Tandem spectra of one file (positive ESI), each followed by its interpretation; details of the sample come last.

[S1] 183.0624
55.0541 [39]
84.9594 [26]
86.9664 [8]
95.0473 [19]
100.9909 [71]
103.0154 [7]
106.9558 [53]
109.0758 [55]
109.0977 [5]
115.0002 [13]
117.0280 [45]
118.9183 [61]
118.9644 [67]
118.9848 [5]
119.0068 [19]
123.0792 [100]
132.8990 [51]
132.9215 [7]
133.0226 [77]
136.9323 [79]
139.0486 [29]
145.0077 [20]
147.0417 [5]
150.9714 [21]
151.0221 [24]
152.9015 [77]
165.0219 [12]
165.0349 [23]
Losses from the precursor: C5H8 to 115.0002. Formula: undetermined. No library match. Retention time: 437 s.

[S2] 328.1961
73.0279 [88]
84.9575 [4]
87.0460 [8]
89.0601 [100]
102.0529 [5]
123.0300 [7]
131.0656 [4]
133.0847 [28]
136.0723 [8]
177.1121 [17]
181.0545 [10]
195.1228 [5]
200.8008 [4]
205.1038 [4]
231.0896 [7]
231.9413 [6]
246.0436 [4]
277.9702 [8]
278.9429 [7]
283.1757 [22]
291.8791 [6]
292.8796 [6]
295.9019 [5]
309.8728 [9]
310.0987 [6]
Likely O=COCCOCCOCCOCCOCCOCCO (C13H26O8, [M+NH4]+). Likely class: Carboxylic acids and derivatives. (p = 0.71). Retention time: 435 s.
Chance of each structure for C13H26O8 [M+NH4]+: O=COCCOCCOCCOCCOCCOCCO 0.71; other 0.29
Annotated peaks: 73.0279 = C3H5O2+; 89.0601 = C4H9O2+ (*CCOCCO); 133.0847 = C6H13O3+ (*CCOCCOCCO); 177.1121 = C8H17O4+ (*CCOCCOCCOCCO); 195.1228 = C8H19O5+; 283.1757 = C12H27O7+

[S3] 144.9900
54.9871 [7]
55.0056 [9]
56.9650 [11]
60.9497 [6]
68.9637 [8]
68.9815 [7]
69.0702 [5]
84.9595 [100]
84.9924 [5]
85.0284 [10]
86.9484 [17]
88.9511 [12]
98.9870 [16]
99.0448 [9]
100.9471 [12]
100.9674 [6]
Reads as inorganic or metal-containing ion. This scan alone may not settle the call. (p = 0.65). Retention time: 422 s.

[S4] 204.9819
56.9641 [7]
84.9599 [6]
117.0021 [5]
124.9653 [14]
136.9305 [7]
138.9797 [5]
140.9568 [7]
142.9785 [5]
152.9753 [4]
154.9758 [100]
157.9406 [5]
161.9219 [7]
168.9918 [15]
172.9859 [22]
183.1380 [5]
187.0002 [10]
Reads as inorganic or metal-containing ion. (p = 0.80). Retention time: 414 s.

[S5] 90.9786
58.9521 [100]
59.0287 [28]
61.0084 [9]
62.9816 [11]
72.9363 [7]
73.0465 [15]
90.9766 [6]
Reads as inorganic or metal-containing ion. (p = 0.80). Retention time: 440 s.

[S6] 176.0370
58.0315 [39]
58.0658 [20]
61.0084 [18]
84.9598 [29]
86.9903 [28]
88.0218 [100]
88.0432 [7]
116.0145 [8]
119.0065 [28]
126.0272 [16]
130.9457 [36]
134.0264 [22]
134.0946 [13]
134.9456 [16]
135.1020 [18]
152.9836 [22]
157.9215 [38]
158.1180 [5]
Tentative composition C6H10NO3S+. Possibly formed in the source. Retention time: 428 s.

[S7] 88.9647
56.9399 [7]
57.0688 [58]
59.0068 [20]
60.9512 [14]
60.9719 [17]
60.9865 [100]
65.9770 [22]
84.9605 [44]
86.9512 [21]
Reads as inorganic or metal-containing ion. (p = 0.80). Retention time: 424 s.

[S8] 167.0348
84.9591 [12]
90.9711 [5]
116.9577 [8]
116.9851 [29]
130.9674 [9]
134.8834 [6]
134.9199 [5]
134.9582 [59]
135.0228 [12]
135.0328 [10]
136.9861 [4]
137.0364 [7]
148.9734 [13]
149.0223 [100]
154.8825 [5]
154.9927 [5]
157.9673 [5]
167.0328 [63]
Tentative composition C8H7O4+. Retention time: 412 s.

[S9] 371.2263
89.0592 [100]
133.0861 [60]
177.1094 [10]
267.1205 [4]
Tentatively Octaethylene glycol, OCCOCCOCCOCCOCCOCCOCCOCCO (C16H34O9, [M+H]+). Likely class: Organooxygen compounds. (p = 0.68). Retention time: 450 s.
Chance of each structure for C16H34O9 [M+H]+: Octaethylene glycol, OCCOCCOCCOCCOCCOCCOCCOCCO 0.68; other 0.32
Annotated peaks: 89.0592 = C4H9O2+; 133.0861 = C6H13O3+

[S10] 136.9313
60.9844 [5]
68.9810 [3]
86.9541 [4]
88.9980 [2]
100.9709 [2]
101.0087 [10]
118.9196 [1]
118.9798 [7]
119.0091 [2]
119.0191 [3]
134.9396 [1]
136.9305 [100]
Reads as inorganic or metal-containing ion. This scan alone may not settle the call. (p = 0.75). Retention time: 438 s.

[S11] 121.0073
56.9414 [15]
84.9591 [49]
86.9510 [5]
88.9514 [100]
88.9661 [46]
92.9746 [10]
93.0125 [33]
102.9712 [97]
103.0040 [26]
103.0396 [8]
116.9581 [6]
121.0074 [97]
Reads as inorganic or metal-containing ion. (p = 0.80). Retention time: 431 s.

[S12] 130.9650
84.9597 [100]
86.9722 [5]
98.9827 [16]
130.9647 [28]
Reads as inorganic or metal-containing ion. This scan alone may not settle the call. (p = 0.74). Retention time: 430 s.

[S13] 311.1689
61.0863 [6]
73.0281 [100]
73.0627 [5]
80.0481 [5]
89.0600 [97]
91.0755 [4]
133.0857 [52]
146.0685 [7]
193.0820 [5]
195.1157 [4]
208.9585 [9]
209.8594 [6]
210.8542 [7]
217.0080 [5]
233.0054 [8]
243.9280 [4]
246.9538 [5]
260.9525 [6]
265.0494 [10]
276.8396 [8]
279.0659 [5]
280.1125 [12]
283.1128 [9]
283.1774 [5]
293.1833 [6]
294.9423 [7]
Tentative composition C13H27O8+. This ion alone may not settle the call. (p = 0.75). Retention time: 435 s.
Annotated peaks: 73.0281 = C3H5O2+; 89.0600 = C4H9O2+; 91.0755 = C4H11O2+; 133.0857 = C6H13O3+

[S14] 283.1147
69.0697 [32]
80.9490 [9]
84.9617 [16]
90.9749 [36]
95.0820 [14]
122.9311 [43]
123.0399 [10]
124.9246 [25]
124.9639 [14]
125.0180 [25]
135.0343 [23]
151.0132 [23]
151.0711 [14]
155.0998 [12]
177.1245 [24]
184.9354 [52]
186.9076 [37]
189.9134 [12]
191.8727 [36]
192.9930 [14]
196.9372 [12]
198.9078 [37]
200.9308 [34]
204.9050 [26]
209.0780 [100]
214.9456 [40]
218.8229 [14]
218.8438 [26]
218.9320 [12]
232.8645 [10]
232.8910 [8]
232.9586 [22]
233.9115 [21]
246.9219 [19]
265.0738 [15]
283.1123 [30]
Tentative composition C12H20NaO6+. This scan alone may not settle the call. Some main peaks are unassigned, so the spectrum may be mixed. Retention time: 448 s.

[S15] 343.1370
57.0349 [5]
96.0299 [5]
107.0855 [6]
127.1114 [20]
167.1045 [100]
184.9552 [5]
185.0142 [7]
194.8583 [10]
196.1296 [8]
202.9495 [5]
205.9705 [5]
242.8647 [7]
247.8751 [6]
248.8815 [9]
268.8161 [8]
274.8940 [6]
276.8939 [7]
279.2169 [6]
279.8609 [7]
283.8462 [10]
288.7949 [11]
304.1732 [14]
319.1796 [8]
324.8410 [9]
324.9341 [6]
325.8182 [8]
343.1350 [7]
Likely formula C14H24O8 ([M+Na]+, ion C14H24NaO8+). This scan alone may not settle the call. (p = 0.92). Retention time: 453 s.
Annotated peaks: 107.0855 = C8H11+; 127.1114 = C8H15O+; 167.1045 = C8H16NaO2+; 343.1350 = C14H24NaO8+ (precursor)

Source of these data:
Acquired on: 6545 Q-TOF LC/MS
Sample: run type: pooled QC
Project: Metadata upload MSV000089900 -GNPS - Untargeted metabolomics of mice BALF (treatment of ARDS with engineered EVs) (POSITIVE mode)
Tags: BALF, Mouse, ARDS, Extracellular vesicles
